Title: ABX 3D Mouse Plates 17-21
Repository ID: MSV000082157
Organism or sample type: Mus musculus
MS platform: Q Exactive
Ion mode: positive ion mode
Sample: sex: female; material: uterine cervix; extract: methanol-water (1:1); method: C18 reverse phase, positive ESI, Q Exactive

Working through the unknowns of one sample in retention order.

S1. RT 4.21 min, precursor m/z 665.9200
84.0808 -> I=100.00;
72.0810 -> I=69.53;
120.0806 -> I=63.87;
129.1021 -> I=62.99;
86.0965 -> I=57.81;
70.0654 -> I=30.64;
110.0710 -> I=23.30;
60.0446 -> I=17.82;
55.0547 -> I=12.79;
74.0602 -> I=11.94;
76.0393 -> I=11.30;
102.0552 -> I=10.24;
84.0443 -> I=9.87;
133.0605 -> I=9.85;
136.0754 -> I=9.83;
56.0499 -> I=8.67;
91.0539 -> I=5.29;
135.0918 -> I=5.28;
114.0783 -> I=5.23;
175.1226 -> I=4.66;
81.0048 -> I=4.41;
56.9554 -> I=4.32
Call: Fragments with one fitting formula: 129.1021 C6H13N2O+, 120.0806 C8H10N+, 110.0710 C5H8N3+, 86.0965 C5H12N+, 84.0808 C5H10N+, 72.0810 C4H10N+, 70.0654 C4H8N+, 60.0446 C2H6NO+. No formula scored well. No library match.

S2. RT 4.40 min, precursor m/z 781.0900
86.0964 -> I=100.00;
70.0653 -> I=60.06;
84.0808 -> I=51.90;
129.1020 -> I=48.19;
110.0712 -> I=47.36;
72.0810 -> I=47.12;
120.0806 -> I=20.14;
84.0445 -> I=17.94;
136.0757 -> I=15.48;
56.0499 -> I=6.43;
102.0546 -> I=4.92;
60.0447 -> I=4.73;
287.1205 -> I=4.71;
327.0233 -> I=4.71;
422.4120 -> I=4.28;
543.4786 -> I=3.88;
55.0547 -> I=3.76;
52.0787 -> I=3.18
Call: Fragments with one fitting formula: 129.1020 C6H13N2O+, 120.0806 C8H10N+, 110.0712 C5H8N3+, 86.0964 C5H12N+, 84.0808 C5H10N+, 84.0445 C4H6NO+, 72.0810 C4H10N+, 70.0653 C4H8N+. No formula scored well. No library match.

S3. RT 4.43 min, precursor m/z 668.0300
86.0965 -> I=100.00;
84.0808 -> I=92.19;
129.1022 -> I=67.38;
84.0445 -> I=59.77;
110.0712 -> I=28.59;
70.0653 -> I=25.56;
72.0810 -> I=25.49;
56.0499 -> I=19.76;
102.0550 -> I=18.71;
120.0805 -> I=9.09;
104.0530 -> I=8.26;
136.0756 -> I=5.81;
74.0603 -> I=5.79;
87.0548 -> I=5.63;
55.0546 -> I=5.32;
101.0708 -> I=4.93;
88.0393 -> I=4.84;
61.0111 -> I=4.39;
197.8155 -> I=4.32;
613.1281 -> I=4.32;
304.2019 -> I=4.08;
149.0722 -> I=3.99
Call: Fragments with one fitting formula: 129.1022 C6H13N2O+, 110.0712 C5H8N3+, 86.0965 C5H12N+, 84.0808 C5H10N+, 84.0445 C4H6NO+, 72.0810 C4H10N+, 70.0653 C4H8N+, 56.0499 C3H6N+. No formula scored well. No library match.

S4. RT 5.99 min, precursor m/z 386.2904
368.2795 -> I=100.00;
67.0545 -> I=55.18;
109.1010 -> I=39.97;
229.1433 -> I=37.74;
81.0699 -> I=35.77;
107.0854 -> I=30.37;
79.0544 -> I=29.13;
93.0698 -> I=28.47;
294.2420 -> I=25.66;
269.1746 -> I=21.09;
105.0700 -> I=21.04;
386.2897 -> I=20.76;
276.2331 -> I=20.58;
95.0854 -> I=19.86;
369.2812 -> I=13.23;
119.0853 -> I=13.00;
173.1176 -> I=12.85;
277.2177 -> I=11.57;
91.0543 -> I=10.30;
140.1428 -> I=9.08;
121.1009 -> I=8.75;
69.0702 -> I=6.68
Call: Neutral losses: H2O to 368.2795. Likely formula C21H39NO5 ([M+H]+, ion C21H40NO5+). (p = 0.77)
